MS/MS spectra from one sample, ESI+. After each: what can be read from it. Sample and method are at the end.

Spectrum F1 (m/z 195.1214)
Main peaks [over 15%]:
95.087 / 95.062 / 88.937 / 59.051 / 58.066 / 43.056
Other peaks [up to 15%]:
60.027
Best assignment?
Ion formula probably C11H16NO2+. What was isolated is the M+1 isotope of that ion. Retention time: 13.3 min.

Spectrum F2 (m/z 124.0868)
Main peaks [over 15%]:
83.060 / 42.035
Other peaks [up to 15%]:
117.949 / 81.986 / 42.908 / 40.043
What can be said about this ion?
Ion formula probably C6H10N3+. Retention time: 13.4 min.

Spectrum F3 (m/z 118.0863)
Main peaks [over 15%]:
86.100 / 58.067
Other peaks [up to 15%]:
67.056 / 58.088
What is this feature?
The ion is C5H12NO2+. Some main peaks are unassigned, so the spectrum may be mixed. Retention time: 13.4 min.

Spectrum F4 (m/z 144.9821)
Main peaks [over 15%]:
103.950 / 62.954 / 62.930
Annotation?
Likely inorganic or metal-containing ion. This scan alone may not settle the call. Estimated probability 0.78. Retention time: 14.0 min.

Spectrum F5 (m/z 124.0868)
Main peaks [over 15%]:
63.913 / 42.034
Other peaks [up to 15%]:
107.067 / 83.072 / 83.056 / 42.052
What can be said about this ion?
Tentatively 3,3'-Iminobispropanenitrile, N#CCCNCCC#N (C6H9N3, [M+H]+). Likely class: Organonitrogen compounds. Estimated probability 0.56. Retention time: 13.7 min.
Fragment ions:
- 42.034 C2H4N+
Ranked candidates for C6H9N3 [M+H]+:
- 3,3'-Iminobispropanenitrile, N#CCCNCCC#N (56%)
- not listed (44%)

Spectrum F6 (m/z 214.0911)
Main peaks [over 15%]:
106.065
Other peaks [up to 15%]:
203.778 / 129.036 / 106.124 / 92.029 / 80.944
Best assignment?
By mass alone: 106.065 C7H8N+. Formula candidates: C10H16NO2S+ 0.30. Retention time: 13.8 min.

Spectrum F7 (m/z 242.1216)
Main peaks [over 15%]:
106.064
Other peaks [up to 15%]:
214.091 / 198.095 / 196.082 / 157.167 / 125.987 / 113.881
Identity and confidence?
Ion formula probably C12H20NO2S+. The call may need more than this one scan. Retention time: 13.4 min.

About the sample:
Species: Canis lupus familiaris
Study design: Primary metabolites were profiled in dog gastrointestinal tract contents from four sites: duodenum, ileum, colon and rectum. Samples came from six dogs euthanized for unrelated reasons.
Sample metadata: method: LC-QTOF CSH column, positive mode, MS/MS; material: ileum contents (pooled)
Title: Metabolomics Workbench ST000328 - GNPS - Primary metabolites at different points along dog gastrointestinal tract (CSH chromatography)
